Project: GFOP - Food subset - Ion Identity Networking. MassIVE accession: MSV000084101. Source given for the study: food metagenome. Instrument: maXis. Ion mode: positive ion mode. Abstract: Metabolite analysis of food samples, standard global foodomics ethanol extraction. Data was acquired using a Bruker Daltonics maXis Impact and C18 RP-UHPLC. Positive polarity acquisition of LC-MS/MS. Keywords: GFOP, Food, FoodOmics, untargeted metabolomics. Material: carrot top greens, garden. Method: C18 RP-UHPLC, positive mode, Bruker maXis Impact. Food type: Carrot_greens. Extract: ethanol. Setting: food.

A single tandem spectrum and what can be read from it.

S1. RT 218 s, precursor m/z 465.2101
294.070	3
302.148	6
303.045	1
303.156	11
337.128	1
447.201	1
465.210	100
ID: Losses from the precursor: C6H10O5 to 303.156. Candidate ion formulas, none certain: C26H27F2N4O2+ (score 0.10, explains 100%). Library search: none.
